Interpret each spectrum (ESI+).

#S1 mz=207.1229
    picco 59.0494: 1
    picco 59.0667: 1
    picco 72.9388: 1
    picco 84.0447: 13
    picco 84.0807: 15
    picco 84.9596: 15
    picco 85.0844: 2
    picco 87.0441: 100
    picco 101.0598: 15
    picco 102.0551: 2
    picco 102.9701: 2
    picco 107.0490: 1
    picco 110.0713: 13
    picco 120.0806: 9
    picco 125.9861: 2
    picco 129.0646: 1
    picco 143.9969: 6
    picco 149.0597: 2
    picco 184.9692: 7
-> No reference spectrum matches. No formula scored well. Small ions: 120.0806 C8H10N+, 87.0441 C4H7O2+, 84.0807 C5H10N+, 84.0447 C4H6NO+. Eluted at 1.9 min.

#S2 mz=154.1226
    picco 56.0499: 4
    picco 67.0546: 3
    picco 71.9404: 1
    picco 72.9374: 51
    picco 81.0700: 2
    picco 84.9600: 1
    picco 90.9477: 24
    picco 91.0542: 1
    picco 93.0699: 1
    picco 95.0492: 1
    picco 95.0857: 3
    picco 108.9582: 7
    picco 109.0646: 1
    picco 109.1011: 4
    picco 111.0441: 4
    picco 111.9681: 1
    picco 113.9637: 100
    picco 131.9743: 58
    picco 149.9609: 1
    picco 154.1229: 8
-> Composition C9H16NO+; not identified further. Some main peaks are unassigned, so the spectrum may be mixed. Eluted at 2.6 min.

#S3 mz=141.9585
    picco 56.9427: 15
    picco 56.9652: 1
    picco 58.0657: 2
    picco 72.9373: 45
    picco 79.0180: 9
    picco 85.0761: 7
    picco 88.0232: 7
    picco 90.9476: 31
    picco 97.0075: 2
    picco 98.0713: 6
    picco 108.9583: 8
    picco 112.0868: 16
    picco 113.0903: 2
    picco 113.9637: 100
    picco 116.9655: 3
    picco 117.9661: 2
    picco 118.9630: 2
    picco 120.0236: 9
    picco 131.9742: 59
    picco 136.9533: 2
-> Likely inorganic or metal-containing ion. Eluted at 1.7 min.

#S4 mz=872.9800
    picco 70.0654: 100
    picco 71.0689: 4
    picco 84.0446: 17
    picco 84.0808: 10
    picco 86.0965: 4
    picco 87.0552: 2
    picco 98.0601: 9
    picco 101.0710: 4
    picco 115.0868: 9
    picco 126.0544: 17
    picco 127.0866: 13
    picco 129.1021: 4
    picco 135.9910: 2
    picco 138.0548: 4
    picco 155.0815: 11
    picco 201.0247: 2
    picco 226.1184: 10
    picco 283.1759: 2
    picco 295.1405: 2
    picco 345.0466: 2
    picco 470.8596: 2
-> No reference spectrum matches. No formula scored well. Small ions: 115.0868 C5H11N2O+, 84.0808 C5H10N+, 84.0446 C4H6NO+, 70.0654 C4H8N+. Eluted at 3.0 min.

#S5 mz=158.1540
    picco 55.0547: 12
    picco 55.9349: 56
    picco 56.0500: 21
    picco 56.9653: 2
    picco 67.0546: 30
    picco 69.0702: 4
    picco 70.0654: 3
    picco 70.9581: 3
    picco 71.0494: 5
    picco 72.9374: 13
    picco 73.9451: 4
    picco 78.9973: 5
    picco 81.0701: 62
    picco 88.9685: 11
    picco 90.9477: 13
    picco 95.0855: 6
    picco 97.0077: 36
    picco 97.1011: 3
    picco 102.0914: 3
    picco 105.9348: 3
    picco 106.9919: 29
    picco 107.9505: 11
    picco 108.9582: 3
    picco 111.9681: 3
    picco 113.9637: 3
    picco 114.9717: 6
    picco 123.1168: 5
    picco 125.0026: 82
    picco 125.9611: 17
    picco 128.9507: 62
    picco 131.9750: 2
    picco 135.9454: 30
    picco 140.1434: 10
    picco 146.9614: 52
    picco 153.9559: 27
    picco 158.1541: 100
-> Composition C9H20NO+; not identified further. This scan alone may not settle the call. Some main peaks are unassigned, so the spectrum may be mixed. Eluted at 2.7 min.

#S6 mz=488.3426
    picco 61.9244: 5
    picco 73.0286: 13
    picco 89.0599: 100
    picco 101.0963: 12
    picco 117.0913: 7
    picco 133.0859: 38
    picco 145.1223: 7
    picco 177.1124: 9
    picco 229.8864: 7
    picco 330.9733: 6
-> [M+NH4]+ of C22H46O10; best candidate, uncertain: CCCCOCCOCCOCCOCCOCCOCCOCCOCCOCCO. Class: Organooxygen compounds. Eluted at 4.0 min.
Candidates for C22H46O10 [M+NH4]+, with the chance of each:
- CCCCOCCOCCOCCOCCOCCOCCOCCOCCOCCO 62%
- not listed 38%
Annotated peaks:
- 73.0286 = C3H5O2+
- 89.0599 = C4H9O2+
- 101.0963 = C6H13O+
- 117.0913 = C6H13O2+
- 133.0859 = C6H13O3+
- 145.1223 = C8H17O2+
- 177.1124 = C8H17O4+

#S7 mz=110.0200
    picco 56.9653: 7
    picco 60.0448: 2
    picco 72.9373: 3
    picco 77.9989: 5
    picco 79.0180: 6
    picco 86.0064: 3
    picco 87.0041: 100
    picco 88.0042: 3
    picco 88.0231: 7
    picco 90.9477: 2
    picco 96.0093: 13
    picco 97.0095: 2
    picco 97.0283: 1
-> Reads as magnesium adduct ion (MgC2H4N3O+). This scan alone may not settle the call. Eluted at 2.8 min.

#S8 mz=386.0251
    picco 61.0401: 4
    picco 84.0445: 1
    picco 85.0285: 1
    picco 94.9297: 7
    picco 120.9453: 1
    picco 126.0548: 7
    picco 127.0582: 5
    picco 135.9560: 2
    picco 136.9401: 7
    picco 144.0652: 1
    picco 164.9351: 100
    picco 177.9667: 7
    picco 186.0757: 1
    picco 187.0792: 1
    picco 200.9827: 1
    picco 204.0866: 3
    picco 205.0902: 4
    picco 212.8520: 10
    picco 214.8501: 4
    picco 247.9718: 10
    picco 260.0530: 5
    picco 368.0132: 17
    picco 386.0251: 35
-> Likely inorganic or metal-containing ion. Eluted at 0.3 min.

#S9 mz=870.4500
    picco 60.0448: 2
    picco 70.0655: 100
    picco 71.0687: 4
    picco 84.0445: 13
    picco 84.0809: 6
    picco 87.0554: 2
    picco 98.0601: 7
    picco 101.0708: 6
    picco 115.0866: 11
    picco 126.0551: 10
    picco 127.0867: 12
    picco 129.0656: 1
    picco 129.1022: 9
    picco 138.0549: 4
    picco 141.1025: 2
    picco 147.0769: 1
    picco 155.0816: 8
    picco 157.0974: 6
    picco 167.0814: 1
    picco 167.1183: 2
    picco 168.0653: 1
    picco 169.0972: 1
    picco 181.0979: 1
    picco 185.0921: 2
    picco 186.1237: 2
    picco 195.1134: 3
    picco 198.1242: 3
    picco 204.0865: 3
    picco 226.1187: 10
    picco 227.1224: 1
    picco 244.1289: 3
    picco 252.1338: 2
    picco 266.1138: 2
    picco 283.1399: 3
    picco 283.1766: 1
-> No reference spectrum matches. No formula scored well. Small ions: 126.0551 C6H8NO2+, 115.0866 C5H11N2O+, 101.0708 C4H9N2O+, 84.0809 C5H10N+, 84.0445 C4H6NO+, 70.0655 C4H8N+. Eluted at 2.4 min.

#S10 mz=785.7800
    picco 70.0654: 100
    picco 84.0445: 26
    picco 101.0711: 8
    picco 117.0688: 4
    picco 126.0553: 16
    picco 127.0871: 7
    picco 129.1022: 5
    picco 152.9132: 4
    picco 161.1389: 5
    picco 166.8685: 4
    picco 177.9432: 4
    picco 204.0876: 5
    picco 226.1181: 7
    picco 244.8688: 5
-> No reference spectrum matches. No formula scored well. Small ions: 127.0871 C6H11N2O+, 126.0553 C6H8NO2+, 101.0711 C4H9N2O+, 84.0445 C4H6NO+, 70.0654 C4H8N+. Eluted at 3.0 min.

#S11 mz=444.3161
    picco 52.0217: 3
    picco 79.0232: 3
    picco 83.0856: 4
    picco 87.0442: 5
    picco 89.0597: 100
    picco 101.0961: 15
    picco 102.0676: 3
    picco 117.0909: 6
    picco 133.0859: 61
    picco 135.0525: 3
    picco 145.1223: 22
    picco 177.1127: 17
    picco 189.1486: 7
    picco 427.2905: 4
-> [M+NH4]+ of C20H42O9; best candidate, uncertain: CCCCOCCOCCOCCOCCOCCOCCOCCOCCO. Class: Organooxygen compounds. Eluted at 3.9 min.
Candidates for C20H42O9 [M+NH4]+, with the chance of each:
- CCCCOCCOCCOCCOCCOCCOCCOCCOCCO 64%
- not listed 36%
Annotated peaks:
- 87.0442 = C4H7O2+
- 89.0597 = C4H9O2+
- 101.0961 = C6H13O+
- 117.0909 = C6H13O2+
- 133.0859 = C6H13O3+
- 145.1223 = C8H17O2+
- 177.1127 = C8H17O4+
- 189.1486 = C10H21O3+
- 427.2905 = C20H43O9+

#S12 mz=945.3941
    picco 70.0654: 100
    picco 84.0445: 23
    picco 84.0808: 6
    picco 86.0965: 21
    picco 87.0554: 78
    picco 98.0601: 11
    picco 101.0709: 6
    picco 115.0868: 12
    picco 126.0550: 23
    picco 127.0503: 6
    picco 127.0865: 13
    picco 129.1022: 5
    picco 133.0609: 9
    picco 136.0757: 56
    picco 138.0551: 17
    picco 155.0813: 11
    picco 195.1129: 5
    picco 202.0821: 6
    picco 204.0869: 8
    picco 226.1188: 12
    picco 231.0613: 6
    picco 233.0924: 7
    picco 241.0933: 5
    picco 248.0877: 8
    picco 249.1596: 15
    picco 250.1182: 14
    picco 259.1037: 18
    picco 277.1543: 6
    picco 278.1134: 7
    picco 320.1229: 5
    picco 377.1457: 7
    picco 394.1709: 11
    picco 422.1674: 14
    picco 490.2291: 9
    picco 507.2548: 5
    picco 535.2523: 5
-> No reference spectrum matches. No formula scored well. Small ions: 138.0551 C7H8NO2+, 127.0503 C5H7N2O2+, 115.0868 C5H11N2O+, 101.0709 C4H9N2O+, 87.0554 C3H7N2O+, 86.0965 C5H12N+, 84.0808 C5H10N+, 84.0445 C4H6NO+, 70.0654 C4H8N+. Eluted at 2.6 min.

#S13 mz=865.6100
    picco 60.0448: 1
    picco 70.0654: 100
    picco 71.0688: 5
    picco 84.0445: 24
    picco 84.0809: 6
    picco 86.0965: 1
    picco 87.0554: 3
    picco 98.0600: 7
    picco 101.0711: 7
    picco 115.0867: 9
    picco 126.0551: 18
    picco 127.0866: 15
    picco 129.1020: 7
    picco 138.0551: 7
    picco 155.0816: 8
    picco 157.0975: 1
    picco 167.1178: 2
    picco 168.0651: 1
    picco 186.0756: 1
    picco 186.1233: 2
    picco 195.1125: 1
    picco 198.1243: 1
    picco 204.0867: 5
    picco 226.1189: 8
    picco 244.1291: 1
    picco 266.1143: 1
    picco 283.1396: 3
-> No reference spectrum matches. No formula scored well. Small ions: 155.0816 C7H11N2O2+, 115.0867 C5H11N2O+, 101.0711 C4H9N2O+, 84.0809 C5H10N+, 84.0445 C4H6NO+, 70.0654 C4H8N+. Eluted at 2.5 min.

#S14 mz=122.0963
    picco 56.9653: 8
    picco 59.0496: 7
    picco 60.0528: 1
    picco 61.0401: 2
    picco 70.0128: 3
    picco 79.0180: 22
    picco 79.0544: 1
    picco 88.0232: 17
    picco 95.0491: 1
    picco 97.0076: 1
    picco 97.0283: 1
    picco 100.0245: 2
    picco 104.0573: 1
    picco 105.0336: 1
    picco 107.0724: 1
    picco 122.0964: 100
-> Best ion formula, uncertain: C8H12N+. This spectrum alone may not be enough to confirm it. Eluted at 0.4 min.

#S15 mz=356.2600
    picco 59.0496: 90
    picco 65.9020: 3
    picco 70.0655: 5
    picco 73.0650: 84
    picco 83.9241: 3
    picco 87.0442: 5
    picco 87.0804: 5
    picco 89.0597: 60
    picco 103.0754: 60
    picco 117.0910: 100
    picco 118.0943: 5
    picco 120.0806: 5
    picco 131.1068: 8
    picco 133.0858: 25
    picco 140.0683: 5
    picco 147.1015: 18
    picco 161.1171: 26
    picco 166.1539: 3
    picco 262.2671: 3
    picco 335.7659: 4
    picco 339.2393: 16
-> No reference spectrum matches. No formula scored well. Small ions: 131.1068 C7H15O2+, 120.0806 C8H10N+, 89.0597 C4H9O2+, 87.0442 C4H7O2+, 73.0650 C4H9O+, 70.0655 C4H8N+, 59.0496 C3H7O+. Eluted at 3.3 min.

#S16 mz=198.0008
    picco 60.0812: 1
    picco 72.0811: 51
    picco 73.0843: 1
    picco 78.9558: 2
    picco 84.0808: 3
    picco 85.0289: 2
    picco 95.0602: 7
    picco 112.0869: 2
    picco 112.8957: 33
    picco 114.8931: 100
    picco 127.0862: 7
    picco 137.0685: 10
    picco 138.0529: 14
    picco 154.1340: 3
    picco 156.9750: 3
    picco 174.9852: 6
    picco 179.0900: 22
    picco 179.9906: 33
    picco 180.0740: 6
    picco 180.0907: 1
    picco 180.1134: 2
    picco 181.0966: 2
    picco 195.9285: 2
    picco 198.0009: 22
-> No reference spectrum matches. No formula scored well. Losses from the precursor: H2O to 179.9906. Eluted at 0.2 min.

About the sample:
Species: Homo sapiens
Instrument: Q Exactive
Preparation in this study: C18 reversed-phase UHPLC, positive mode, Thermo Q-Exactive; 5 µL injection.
Run details: time: 16:00; method: C18 reversed-phase, positive mode, Q Exactive
Title: SEED - - part 1 Jan 2018
Keywords: SEED, Human
Accession: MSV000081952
